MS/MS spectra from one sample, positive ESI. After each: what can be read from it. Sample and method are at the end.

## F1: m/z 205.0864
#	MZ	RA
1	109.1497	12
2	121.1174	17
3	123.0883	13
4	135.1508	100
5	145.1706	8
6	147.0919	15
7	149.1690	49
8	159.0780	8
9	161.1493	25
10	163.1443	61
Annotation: Ion formula C12H13O3+; adduct and structure open. A better scan would help confirm this. Much of the strong signal is not assigned to this ion. Retention 25.8 min.

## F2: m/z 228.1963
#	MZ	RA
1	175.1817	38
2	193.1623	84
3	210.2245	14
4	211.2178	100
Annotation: Ion formula C13H26NO2+; adduct and structure open. A better scan would help confirm this. Much of the strong signal is not assigned to this ion. Retention 26.5 min.

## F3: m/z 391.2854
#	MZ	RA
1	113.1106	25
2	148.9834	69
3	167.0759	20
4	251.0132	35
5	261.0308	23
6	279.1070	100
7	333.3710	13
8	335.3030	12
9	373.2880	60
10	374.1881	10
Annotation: Tentative composition C24H39O4+. A better scan would help confirm this. Much of the strong signal is not assigned to this ion. Retention 25.5 min.

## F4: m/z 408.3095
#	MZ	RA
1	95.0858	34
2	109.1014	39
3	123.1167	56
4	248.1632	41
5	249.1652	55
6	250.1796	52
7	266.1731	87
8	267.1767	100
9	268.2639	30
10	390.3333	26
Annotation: Tentative composition C24H42NO4+. A better scan would help confirm this. Retention 26.5 min.
Annotated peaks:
95.0858 C7H11+
109.1014 C8H13+
123.1167 C9H15+
248.1632 C15H22NO2+
250.1796 C15H24NO2+
266.1731 C15H24NO3+
268.2639 C17H34NO+

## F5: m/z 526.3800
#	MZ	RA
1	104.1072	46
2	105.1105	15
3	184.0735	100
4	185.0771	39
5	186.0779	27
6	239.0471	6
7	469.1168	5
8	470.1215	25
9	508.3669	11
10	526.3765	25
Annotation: Tentative composition C26H55NO7P+. The selected precursor is its M+2 isotope peak. Retention 23.9 min.

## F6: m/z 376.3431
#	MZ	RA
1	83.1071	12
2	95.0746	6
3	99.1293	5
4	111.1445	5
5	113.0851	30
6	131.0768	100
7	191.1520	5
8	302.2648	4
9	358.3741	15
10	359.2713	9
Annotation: Tentative composition C21H46NO4+. A better scan would help confirm this. Retention 24.1 min.

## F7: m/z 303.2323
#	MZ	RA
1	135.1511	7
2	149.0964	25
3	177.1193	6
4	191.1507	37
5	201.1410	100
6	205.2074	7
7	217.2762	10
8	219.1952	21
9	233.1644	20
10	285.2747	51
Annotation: Ion formula C20H31O2+; adduct and structure open. A better scan would help confirm this. Much of the strong signal is not assigned to this ion. Retention 23.4 min.

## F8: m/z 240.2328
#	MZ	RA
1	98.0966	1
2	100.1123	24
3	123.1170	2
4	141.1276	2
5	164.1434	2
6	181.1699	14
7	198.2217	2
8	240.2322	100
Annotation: Tentative composition C15H30NO+. Retention 26.1 min.
Annotated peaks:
100.1123 C6H14N+
123.1170 C9H15+
141.1276 C9H17O+ (C6H13N lost)
198.2217 C13H28N+ (C2H2O lost)
240.2322 precursor

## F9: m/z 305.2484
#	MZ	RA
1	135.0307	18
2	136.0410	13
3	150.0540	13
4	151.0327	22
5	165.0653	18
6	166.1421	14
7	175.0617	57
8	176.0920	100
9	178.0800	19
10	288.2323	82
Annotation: Ion formula C20H33O2+; adduct and structure open. A better scan would help confirm this. Much of the strong signal is not assigned to this ion. Retention 25.6 min.

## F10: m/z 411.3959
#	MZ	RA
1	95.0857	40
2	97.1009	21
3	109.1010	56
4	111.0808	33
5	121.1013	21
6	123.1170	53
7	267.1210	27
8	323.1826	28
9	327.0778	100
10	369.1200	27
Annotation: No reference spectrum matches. No formula scored well. Fragments with one fitting formula: 123.1170 C9H15+, 121.1013 C9H13+, 97.1009 C7H13+, 95.0857 C7H11+. Retention 24.0 min.

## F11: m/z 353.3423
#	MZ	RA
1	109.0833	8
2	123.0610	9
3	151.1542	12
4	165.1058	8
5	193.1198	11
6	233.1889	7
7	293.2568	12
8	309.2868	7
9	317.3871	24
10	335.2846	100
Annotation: Ion formula C23H45O2+; adduct and structure open. A better scan would help confirm this. Much of the strong signal is not assigned to this ion. Retention 26.1 min.

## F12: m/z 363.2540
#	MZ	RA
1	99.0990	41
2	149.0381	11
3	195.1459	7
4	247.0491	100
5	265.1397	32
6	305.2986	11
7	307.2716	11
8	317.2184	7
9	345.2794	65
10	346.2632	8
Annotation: Ion formula C22H35O4+; adduct and structure open. A better scan would help confirm this. Much of the strong signal is not assigned to this ion. Retention 26.2 min.

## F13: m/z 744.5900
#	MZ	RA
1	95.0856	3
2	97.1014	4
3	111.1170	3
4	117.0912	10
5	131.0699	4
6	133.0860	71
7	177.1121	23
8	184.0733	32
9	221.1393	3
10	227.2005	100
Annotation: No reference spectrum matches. Formula candidates: C42H83NO7P+ (100% of fragment height). Top candidate: [M+H]+ of C42H82NO7P. Under C42H83NO7P+: peaks explained: 227.2005 C14H27O2+, 184.0733 C5H15NO4P+, 131.0699 C6H11O3+, 117.0912 C6H13O2+. Retention 26.4 min.

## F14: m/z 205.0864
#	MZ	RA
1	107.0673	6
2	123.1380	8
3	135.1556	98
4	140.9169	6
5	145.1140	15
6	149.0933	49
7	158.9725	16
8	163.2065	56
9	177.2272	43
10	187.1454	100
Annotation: Ion formula C12H13O3+; adduct and structure open. A better scan would help confirm this. Much of the strong signal is not assigned to this ion. Retention 24.3 min.

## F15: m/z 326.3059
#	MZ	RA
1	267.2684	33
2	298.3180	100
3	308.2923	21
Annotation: Ion formula C20H40NO2+; adduct and structure open. Much of the strong signal is not assigned to this ion. Retention 24.2 min.

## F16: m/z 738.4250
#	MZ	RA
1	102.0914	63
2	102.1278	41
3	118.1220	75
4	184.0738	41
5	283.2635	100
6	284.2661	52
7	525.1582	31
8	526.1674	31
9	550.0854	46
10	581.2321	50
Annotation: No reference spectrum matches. No formula scored well. Fragments with one fitting formula: 118.1220 C6H16NO+, 102.1278 C6H16N+. Retention 23.2 min.

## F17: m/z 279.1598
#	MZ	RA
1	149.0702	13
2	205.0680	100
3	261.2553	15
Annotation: Ion formula C16H23O4+; adduct and structure open. A better scan would help confirm this. Much of the strong signal is not assigned to this ion. Retention 24.6 min.

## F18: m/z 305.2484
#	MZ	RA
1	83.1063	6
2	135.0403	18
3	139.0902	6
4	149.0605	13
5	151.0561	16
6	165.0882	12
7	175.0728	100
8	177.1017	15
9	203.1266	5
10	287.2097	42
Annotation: Ion formula C20H33O2+; adduct and structure open. A better scan would help confirm this. Much of the strong signal is not assigned to this ion. Retention 25.7 min.

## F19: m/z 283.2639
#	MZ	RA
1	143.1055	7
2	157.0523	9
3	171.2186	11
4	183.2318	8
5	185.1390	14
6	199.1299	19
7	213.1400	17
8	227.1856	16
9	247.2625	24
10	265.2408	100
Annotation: Ion formula C18H35O2+; adduct and structure open. A better scan would help confirm this. Much of the strong signal is not assigned to this ion. Retention 23.5 min.

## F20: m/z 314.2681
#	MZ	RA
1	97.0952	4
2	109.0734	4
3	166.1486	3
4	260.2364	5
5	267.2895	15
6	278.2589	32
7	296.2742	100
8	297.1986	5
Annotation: Ion formula C18H36NO3+; adduct and structure open. A better scan would help confirm this. Much of the strong signal is not assigned to this ion. Retention 22.9 min.

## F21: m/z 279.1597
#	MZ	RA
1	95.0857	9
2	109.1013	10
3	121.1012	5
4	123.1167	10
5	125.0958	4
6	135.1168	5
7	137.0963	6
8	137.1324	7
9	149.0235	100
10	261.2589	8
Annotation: Ion C16H23O4+, likely [M+H]+ of C16H22O4; structure open. Class: Benzene and substituted derivatives. Retention 23.6 min.
Candidates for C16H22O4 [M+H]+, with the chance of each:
Dibutyl phthalate, CCCCOC(=O)c1ccccc1C(=O)OCCCC (20%)
Diisobutyl phthalate, CC(C)COC(=O)c1ccccc1C(=O)OCC(C)C (11%)
MEHP, CCCCC(CC)COC(=O)c1ccccc1C(=O)O (6%)
Octyl hydrogen phthalate, CCCCCCCCOC(=O)c1ccccc1C(=O)O (4%)
none of these (59%)
Annotated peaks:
95.0857 C7H11+
109.1013 C8H13+
121.1012 C9H13+
123.1167 C9H15+
125.0958 C8H13O+
135.1168 C10H15+
137.0963 C9H13O+
137.1324 C10H17+
149.0235 C8H5O3+

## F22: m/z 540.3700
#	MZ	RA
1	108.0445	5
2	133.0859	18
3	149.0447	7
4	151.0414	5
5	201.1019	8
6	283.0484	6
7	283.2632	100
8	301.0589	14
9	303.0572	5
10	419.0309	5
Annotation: Tentative composition C26H55NO8P+. Another ion of the same compound would help confirm this. Retention 21.9 min.
Annotated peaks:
108.0445 C6H6NO+
133.0859 C6H13O3+
149.0447 C5H9O5+
283.2632 C18H35O2+

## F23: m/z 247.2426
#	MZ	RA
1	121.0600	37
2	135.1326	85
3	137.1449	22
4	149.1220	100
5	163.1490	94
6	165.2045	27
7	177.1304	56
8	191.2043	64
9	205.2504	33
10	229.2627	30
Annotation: Ion formula C18H31+; adduct and structure open. A better scan would help confirm this. Much of the strong signal is not assigned to this ion. Retention 25.0 min.

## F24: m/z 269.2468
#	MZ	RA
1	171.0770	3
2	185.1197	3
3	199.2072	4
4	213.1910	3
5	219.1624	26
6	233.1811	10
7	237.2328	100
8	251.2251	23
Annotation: Ion formula C17H33O2+; adduct and structure open. A better scan would help confirm this. Much of the strong signal is not assigned to this ion. Retention 21.7 min.

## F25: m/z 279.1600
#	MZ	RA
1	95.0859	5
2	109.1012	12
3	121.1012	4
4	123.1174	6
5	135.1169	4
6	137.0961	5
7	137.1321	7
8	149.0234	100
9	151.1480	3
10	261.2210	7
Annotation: Ion C16H23O4+, likely [M+H]+ of C16H22O4; structure open. Class: Benzene and substituted derivatives. Retention 22.2 min.
Candidates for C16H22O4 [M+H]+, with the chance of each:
Dibutyl phthalate, CCCCOC(=O)c1ccccc1C(=O)OCCCC (30%)
Diisobutyl phthalate, CC(C)COC(=O)c1ccccc1C(=O)OCC(C)C (7%)
MEHP, CCCCC(CC)COC(=O)c1ccccc1C(=O)O (5%)
none of these (58%)
Annotated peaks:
95.0859 C7H11+
109.1012 C8H13+
123.1174 C9H15+
135.1169 C10H15+
137.0961 C9H13O+
137.1321 C10H17+
149.0234 C8H5O3+

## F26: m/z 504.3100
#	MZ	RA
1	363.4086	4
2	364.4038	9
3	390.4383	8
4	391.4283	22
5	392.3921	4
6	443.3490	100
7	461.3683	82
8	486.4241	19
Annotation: Ion formula C23H48NNaO7P+; adduct and structure open. A better scan would help confirm this. Much of the strong signal is not assigned to this ion. Retention 24.4 min.

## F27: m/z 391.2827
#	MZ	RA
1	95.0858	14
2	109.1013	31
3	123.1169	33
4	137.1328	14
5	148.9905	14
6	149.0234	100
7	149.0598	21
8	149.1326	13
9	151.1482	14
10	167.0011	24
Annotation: Ion C24H39O4+, likely [M+H]+ of C24H38O4; structure open. A better scan would help confirm this. Retention 21.9 min.
Annotated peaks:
95.0858 C7H11+
109.1013 C8H13+
123.1169 C9H15+
137.1328 C10H17+
149.0234 C8H5O3+
149.0598 C9H9O2+
149.1326 C11H17+
151.1482 C11H19+

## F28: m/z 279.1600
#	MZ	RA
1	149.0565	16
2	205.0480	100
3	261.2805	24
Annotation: Ion formula C16H23O4+; adduct and structure open. A better scan would help confirm this. Much of the strong signal is not assigned to this ion. Retention 25.7 min.

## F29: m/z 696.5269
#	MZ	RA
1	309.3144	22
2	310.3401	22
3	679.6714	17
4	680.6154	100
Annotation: Ion formula C36H74NO11+; adduct and structure open. A better scan would help confirm this. Much of the strong signal is not assigned to this ion. Retention 24.6 min.

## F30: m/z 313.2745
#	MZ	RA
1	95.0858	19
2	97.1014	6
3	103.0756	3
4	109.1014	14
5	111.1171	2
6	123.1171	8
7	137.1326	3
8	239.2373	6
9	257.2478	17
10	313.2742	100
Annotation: Probably MG 16:0, C19H38O4, as [M+H-H2O]+. Retention 24.8 min.
Annotated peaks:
95.0858 C7H11+
97.1014 C7H13+
103.0756 C5H11O2+
109.1014 C8H13+
111.1171 C8H15+
123.1171 C9H15+
137.1326 C10H17+
239.2373 C16H31O+ (C3H6O2 lost)
257.2478 C16H33O2+ (C3H4O lost)
313.2742 precursor

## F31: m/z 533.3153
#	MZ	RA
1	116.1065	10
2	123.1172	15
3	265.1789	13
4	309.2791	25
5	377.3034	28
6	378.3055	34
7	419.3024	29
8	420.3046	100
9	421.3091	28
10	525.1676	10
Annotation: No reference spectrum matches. No formula scored well. Fragments with one fitting formula: 123.1172 C9H15+. Retention 23.5 min.

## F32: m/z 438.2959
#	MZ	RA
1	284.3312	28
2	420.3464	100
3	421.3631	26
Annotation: Ion formula C21H45NO6P+; adduct and structure open. A better scan would help confirm this. Much of the strong signal is not assigned to this ion. Retention 21.8 min.

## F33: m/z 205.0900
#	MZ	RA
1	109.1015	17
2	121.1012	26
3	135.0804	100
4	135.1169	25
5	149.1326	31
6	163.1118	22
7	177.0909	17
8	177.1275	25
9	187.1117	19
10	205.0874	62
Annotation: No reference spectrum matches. No formula scored well. Fragments with one fitting formula: 109.1015 C8H13+. Retention 22.6 min.

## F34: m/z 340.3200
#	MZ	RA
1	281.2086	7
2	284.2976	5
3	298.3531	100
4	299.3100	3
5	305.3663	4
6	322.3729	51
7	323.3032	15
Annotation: Ion formula C21H42NO2+; adduct and structure open. A better scan would help confirm this. Much of the strong signal is not assigned to this ion. Retention 22.0 min.

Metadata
Species: Homo sapiens
Mass spectrometer: LTQ Orbitrap Velos
Method: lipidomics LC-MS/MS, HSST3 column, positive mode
Material: primary lung fibroblasts
Treatment: icMERS-CoV infection
Time: 12 h
Title: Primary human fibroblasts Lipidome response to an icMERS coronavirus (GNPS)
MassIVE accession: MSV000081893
